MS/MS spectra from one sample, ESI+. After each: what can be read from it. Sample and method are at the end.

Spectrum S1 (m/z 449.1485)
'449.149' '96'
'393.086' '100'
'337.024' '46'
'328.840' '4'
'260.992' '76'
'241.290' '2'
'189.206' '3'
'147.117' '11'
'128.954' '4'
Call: Losses from the precursor: C4H8 to 393.086. Low-mass fragments fit 147.117 C11H15+. Formula candidates: C20H25N4O6S+ (score 0.49, explains 81%). Elutes at 11.5 min.

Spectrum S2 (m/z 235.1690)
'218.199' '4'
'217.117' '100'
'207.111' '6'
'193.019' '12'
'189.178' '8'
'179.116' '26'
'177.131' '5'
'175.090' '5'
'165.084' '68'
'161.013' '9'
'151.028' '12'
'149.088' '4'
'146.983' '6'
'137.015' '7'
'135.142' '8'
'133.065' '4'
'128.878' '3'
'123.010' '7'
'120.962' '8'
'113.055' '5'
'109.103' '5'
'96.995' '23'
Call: The ion is C15H23O2+. A better scan would help confirm this. Some main peaks are unassigned, so the spectrum may be mixed. Elutes at 11.6 min.

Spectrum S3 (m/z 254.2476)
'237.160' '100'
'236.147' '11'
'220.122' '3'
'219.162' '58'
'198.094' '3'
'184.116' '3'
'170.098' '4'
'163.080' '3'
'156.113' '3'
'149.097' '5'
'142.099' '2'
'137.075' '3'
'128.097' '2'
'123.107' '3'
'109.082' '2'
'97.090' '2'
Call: The ion is C16H32NO+. A better scan would help confirm this. Some main peaks are unassigned, so the spectrum may be mixed. Elutes at 11.6 min.

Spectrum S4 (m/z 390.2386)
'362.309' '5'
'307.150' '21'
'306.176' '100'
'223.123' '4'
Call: Ion formula probably C21H32N3O4+. A better scan would help confirm this. Some main peaks are unassigned, so the spectrum may be mixed. Elutes at 11.7 min.

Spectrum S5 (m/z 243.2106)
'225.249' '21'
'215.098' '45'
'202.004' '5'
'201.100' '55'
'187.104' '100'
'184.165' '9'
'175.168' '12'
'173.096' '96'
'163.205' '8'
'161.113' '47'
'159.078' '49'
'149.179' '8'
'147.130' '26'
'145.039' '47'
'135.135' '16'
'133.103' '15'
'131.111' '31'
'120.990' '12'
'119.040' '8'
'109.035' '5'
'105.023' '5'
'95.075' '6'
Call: The ion is C18H27+. A better scan would help confirm this. Some main peaks are unassigned, so the spectrum may be mixed. Elutes at 11.7 min.

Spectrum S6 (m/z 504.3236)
'487.297' '19' = C29H44O4P+ (NH3 lost)
'431.234' '68' = C25H36O4P+ (C4H11N lost)
'375.172' '100' = C21H28O4P+
'319.107' '5'
'186.912' '2'
'164.920' '4'
'128.953' '9'
Call: Ion formula probably C29H47NO4P+. Confidence 0.59. Elutes at 11.7 min.
Structure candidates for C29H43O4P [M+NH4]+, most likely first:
- CC(C)(C)c1cc2c(c(C(C)(C)C)c1)OP(=O)(O)Oc1c(cc(C(C)(C)C)cc1C(C)(C)C)C2 0.47
- not listed 0.53

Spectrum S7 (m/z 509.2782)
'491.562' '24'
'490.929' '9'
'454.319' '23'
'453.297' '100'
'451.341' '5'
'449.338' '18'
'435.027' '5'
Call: Ion formula probably C29H43NaO4P+. Another ion of the same compound would help confirm this. Elutes at 12.0 min.

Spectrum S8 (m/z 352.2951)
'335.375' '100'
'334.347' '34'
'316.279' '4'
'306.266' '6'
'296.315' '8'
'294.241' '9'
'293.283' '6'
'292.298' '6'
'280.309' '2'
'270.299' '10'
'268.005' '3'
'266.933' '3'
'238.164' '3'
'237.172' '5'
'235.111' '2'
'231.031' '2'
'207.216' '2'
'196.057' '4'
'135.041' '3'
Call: Ion formula probably C20H38N3O2+. A better scan would help confirm this. Some main peaks are unassigned, so the spectrum may be mixed. Elutes at 12.0 min.

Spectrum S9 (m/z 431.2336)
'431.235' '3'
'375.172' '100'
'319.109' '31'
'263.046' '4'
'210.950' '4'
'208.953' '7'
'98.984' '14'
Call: Losses from the precursor: C4H8 to 375.172. Formula candidates: C25H36O4P+ (score 0.38, explains 76%). Elutes at 12.0 min.

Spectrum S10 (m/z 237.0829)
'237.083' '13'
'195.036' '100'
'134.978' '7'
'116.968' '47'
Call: Reads as calcium adduct ion (CaC8H21O3S+). Confidence 0.93. Elutes at 12.1 min.

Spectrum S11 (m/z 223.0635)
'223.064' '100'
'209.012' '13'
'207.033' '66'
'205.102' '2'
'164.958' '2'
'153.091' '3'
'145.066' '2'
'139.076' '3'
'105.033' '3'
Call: Reads as siloxane background ion. Confidence 0.95. Elutes at 12.1 min.

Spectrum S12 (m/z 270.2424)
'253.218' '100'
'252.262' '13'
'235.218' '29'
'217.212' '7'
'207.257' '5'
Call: The ion is C16H32NO2+. Elutes at 12.2 min.

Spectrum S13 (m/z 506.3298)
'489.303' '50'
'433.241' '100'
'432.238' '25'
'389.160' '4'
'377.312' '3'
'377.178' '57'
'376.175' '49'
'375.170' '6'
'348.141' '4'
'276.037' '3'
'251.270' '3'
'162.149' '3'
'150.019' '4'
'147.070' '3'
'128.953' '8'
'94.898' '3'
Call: Ion formula probably C29H47NO4P+. What was isolated is the M+2 isotope of that ion. Elutes at 12.2 min.

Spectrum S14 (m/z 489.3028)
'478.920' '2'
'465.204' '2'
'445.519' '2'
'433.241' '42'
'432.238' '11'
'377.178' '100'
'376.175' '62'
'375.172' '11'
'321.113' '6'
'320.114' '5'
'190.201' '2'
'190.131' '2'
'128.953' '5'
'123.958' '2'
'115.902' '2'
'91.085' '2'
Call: Ion formula probably C29H44O4P+. What was isolated is the M+2 isotope of that ion. Elutes at 12.2 min.

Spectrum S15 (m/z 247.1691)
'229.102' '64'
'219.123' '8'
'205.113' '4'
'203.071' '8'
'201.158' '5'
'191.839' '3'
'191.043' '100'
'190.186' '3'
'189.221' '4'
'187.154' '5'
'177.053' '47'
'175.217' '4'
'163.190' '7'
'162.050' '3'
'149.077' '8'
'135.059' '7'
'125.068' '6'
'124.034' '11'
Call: The ion is C16H23O2+. A better scan would help confirm this. Some main peaks are unassigned, so the spectrum may be mixed. Elutes at 12.4 min.

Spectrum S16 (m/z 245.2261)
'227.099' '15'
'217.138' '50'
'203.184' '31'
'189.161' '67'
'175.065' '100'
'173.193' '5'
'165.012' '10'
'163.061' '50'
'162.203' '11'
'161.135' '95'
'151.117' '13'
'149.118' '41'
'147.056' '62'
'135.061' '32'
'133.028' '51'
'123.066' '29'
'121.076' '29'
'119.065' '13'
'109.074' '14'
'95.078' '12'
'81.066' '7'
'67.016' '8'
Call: The ion is C18H29+. A better scan would help confirm this. Some main peaks are unassigned, so the spectrum may be mixed. Elutes at 12.4 min.

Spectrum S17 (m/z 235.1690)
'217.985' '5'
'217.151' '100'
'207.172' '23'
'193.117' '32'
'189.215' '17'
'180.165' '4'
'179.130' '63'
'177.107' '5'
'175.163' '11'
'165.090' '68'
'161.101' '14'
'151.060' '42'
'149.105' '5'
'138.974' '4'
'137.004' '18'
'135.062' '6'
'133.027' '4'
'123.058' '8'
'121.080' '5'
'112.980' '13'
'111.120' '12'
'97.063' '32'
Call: The ion is C15H23O2+. A better scan would help confirm this. Some main peaks are unassigned, so the spectrum may be mixed. Elutes at 12.6 min.

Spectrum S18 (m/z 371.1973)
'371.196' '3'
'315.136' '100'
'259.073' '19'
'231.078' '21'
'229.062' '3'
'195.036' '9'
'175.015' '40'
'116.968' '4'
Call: Losses from the precursor: C4H8 to 315.136. Formula candidates: C19H32O5P+ (score 0.38, explains 85%). Elutes at 12.6 min.

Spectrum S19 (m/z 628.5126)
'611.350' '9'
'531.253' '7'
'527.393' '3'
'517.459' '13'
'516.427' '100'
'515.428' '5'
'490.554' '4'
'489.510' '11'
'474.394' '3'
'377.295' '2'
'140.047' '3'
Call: Formula candidates: C36H70NO7+ (score 0.50, explains 51%). If C36H70NO7+: assigned ions: 517.459 C34H61O3+, 516.427 C29H58NO6+, 515.428 C30H59O6+. Elutes at 12.7 min.

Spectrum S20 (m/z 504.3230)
'487.297' '21' = C29H44O4P+ (NH3 lost)
'431.234' '70' = C25H36O4P+ (C4H11N lost)
'375.172' '100' = C21H28O4P+
'319.109' '7' = C17H20O4P+
Call: Ion formula probably C29H47NO4P+. Confidence 0.59. Elutes at 12.7 min.
Structure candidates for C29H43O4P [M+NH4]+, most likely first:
- CC(C)(C)c1cc2c(c(C(C)(C)C)c1)OP(=O)(O)Oc1c(cc(C(C)(C)C)cc1C(C)(C)C)C2 0.47
- not listed 0.53

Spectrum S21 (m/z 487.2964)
'431.234' '15' = C25H36O4P+ (C4H8 lost)
'375.172' '100' = C21H28O4P+
'319.109' '19' = C17H20O4P+
Call: [M+H]+ of C29H43O4P; best candidate, uncertain: CC(C)(C)c1cc2c(c(C(C)(C)C)c1)OP(=O)(O)Oc1c(cc(C(C)(C)C)cc1C(C)(C)C)C2. Likely class: Organic phosphoric acids and derivatives. Confidence 0.54. Elutes at 12.7 min.
Structure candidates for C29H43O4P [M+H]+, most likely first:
- CC(C)(C)c1cc2c(c(C(C)(C)C)c1)OP(=O)(O)Oc1c(cc(C(C)(C)C)cc1C(C)(C)C)C2 0.54
- CC(C)(C)c1ccc2c(C(C)(C)C)c1Cc1c(C(C)(C)C)ccc(c1C(C)(C)C)OP(=O)(O)O2 0.04
- COP1(=O)Oc2c(cc(C(C)(C)C)cc2C(C)(C)C)-c2cc(C(C)(C)C)cc(C(C)(C)C)c2O1 0.04
- CC(C)(C)c1cc2c(c(C(C)(C)C)c1)Cc1c(cc(C(C)(C)C)cc1C(C)(C)C)OP(=O)(O)O2 0.04
- not listed 0.34

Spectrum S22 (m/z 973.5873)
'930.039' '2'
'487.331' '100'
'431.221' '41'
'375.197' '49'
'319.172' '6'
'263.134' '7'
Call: Likely formula C29H43O4P ([2M+H]+, ion C58H87O8P2+). Another ion of the same compound would help confirm this. Confidence 0.75. Elutes at 12.8 min.

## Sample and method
Organism or sample type: Homo sapiens
MS platform: LTQ Orbitrap Velos
Sample metadata: method: lipidomics, positive mode; treatment: MERS-CoV delta4b mutant infection; material: Calu-3 2B4 cells; time: 7 hours
Project: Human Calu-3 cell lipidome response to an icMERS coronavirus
